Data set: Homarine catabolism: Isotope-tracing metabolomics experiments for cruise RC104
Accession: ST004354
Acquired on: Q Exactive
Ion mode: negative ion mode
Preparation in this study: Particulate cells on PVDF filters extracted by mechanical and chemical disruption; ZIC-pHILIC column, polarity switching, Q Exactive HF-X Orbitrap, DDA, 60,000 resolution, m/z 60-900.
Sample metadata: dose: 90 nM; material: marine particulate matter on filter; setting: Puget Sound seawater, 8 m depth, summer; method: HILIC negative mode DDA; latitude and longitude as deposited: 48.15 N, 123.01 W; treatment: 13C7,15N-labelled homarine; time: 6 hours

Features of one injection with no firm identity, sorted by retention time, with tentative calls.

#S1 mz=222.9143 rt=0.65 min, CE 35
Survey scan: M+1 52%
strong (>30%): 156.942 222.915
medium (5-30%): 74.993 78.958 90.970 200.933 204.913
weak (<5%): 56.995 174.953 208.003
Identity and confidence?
Reads as inorganic or metal-containing ion. (p = 0.80)

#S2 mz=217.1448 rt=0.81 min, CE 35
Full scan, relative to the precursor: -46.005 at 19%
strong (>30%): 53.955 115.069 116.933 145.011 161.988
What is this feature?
Ion formula probably C11H21O4-.

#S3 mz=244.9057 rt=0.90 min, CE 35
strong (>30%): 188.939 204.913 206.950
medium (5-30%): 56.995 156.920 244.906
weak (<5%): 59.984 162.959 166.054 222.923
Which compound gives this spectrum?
Reads as inorganic or metal-containing ion. (p = 0.80)

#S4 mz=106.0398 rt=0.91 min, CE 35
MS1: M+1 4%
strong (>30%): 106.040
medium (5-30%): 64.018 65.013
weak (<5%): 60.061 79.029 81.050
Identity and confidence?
Low-mass fragments fit 79.029 C4H3N2-, 64.018 C4H2N-.

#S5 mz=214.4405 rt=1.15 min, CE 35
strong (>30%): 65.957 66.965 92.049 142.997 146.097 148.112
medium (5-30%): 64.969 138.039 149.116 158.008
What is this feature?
Unassigned. The spectrum may be mixed.

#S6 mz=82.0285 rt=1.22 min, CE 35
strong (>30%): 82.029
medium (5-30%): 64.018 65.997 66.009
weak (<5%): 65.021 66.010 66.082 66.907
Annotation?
Neutral losses: H2O to 64.018. Low-mass fragments fit 64.018 C4H2N-. The spectrum may be mixed.

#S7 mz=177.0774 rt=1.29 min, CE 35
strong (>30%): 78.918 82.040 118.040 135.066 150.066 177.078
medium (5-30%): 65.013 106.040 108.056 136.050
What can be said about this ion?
Neutral losses: C2H2O to 135.066. Low-mass fragments fit 135.066 C6H7N4-, 118.040 C6H4N3-, 108.056 C5H6N3-, 106.040 C5H4N3-, 82.040 C3H4N3-.

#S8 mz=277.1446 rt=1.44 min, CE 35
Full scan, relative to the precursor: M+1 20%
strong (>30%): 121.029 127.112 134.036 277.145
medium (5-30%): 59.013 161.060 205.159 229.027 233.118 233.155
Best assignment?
Tentative formulas, best first: C16H21O4- 0.95. If right, neutral C16H22O4, [M-H]-. Under C16H21O4-: fragment formulas: 127.112 C8H15O-, 121.029 C7H5O2-, 59.013 C2H3O2-. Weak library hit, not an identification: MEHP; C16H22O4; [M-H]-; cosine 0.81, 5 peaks.
